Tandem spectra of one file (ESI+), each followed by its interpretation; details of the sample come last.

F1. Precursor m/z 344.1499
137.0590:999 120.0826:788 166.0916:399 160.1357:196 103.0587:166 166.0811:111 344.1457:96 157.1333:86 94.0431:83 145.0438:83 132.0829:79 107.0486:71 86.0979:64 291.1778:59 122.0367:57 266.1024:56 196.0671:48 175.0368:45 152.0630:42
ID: Tentative composition C19H22NO5+. Much of the strong signal is not assigned to this ion. Elutes at 16.5 min.

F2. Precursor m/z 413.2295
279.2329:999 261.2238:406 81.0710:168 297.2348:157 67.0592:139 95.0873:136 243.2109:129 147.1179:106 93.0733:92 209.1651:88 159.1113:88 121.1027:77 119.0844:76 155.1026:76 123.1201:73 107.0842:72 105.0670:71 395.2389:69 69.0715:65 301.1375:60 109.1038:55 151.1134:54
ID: Fragments with one fitting formula: 147.1179 C11H15+, 81.0710 C6H9+. Formula: undetermined. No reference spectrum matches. Elutes at 16.5 min.

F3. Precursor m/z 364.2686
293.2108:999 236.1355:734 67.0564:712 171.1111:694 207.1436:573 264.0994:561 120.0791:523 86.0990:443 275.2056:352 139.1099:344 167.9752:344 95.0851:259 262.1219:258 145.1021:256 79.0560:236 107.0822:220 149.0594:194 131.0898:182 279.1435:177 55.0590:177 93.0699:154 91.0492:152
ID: Tentative composition C18H38NO6+. Elutes at 16.5 min.

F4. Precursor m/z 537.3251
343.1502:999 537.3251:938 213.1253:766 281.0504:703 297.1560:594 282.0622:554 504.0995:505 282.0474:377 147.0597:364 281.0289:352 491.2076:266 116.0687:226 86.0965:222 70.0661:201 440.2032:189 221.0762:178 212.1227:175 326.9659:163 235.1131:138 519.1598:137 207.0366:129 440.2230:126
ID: Fragments with one fitting formula: 86.0965 C5H12N+, 70.0661 C4H8N+. Possible markers: 86.0965 (leucine or isoleucine immonium), 70.0661 (proline immonium). Formula: undetermined. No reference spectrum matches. Elutes at 16.5 min.

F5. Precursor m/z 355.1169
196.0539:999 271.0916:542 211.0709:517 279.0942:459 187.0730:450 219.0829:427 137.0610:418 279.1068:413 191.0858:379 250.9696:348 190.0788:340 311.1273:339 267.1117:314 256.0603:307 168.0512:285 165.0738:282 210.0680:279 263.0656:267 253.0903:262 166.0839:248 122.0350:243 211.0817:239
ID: Precursor loses CO2 to 311.1273. Fragments with one fitting formula: 137.0610 C8H9O2+. Formula: undetermined. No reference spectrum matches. Elutes at 16.4 min.

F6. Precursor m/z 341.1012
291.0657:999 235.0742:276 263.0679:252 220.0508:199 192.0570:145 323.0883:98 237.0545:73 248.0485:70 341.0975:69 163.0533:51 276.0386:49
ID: Tentative composition C19H17O6+. This ion alone may not settle the call. Confidence 0.84. Elutes at 16.4 min.
Assigned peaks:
  m/z 192.0570 C14H8O+•
  m/z 237.0545 C15H9O3+
  m/z 291.0657 C18H11O4+ (loss of CH6O2)

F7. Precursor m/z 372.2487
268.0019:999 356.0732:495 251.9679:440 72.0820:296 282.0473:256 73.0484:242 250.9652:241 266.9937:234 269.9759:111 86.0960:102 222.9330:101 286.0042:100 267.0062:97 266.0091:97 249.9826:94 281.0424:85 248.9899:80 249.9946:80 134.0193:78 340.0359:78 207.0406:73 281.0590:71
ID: Tentative composition C18H34N3O5+. This spectrum alone may not be enough to confirm it. Much of the strong signal is not assigned to this ion. Elutes at 16.5 min.

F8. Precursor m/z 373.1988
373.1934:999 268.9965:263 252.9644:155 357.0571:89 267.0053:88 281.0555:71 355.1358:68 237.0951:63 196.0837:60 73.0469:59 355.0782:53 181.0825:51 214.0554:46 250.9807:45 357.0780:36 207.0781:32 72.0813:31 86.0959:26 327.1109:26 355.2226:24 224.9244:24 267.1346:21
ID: Fragments with one fitting formula: 86.0959 C5H12N+, 72.0813 C4H10N+. Formula: undetermined. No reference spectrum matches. Elutes at 16.4 min.

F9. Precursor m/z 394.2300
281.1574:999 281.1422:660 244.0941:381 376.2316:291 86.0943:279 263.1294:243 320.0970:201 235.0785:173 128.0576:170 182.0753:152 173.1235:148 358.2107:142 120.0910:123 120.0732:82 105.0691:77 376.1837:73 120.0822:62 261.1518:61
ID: Precursor loses 2 H2O to 358.2107. Fragments with one fitting formula: 120.0822 C8H10N+. Formula: undetermined. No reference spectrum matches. Elutes at 16.5 min.

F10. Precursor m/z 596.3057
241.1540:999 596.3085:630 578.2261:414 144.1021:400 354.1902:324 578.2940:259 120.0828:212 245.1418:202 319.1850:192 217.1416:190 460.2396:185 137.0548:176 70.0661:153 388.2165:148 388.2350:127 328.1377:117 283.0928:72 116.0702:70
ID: Fragments with one fitting formula: 116.0702 C5H10NO2+, 70.0661 C4H8N+. Possible markers: 70.0661 (proline immonium). Formula: undetermined. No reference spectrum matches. Elutes at 16.4 min.

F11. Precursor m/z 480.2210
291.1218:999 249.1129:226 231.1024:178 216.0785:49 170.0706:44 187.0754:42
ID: Likely formula C24H30O9 ([M+NH4]+, ion C24H34NO9+). Confidence 0.78. Elutes at 16.4 min.
Possible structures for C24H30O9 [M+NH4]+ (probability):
  COc1cc(C2c3c(cc(OC)c(O)c3OC)CC(COC(C)=O)C2CO)cc(OC)c1O (in silico), p=0.12
  COc1cc(C2c3c(cc(OC)c(O)c3OC)CC(CO)C2COC(C)=O)cc(OC)c1O (in silico), p=0.04
  other, p=0.84
Assigned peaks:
  m/z 187.0754 C12H11O2+
  m/z 231.1024 C14H15O3+
  m/z 249.1129 C14H17O4+
  m/z 291.1218 C16H19O5+

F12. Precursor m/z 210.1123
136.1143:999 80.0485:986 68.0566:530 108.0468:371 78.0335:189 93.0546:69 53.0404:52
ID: Fragments with one fitting formula: 78.0335 C5H4N+. Formula: undetermined. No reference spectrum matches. Elutes at 16.4 min.

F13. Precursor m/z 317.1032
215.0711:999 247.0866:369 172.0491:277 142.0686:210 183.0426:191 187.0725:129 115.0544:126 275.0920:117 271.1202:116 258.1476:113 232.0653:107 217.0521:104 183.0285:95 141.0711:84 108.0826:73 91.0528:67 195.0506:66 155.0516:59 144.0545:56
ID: Fragments with one fitting formula: 141.0711 C11H9+, 115.0544 C9H7+. Formula: undetermined. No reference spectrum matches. Elutes at 16.5 min.

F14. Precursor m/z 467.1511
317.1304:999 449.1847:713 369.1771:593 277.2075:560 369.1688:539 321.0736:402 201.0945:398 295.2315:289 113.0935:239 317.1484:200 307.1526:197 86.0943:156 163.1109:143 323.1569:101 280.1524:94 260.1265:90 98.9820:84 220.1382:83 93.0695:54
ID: Precursor loses H3PO4 to 369.1771. Fragments with one fitting formula: 93.0695 C7H9+. Formula: undetermined. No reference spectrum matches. Elutes at 16.5 min.

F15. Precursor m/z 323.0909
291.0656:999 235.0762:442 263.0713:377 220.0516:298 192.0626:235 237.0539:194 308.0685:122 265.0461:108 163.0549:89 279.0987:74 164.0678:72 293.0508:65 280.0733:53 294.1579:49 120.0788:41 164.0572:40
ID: Likely formula C19H14O5 ([M+H]+, ion C19H15O5+). Confidence 0.90. Elutes at 16.4 min.
Assigned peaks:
  m/z 163.0549 C13H7+
  m/z 220.0516 C15H8O2+•
  m/z 235.0762 C16H11O2+ (loss of C3H4O3)
  m/z 237.0539 C15H9O3+ (loss of C4H6O2)
  m/z 263.0713 C17H11O3+ (loss of C2H4O2)
  m/z 291.0656 C18H11O4+ (loss of CH4O)
  m/z 308.0685 C18H12O5+•

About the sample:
Source given for the study: vinegar
MS platform: Agilent 5977B,  TripleTOF5600
Sample metadata: material: commercial vinegar
Dataset: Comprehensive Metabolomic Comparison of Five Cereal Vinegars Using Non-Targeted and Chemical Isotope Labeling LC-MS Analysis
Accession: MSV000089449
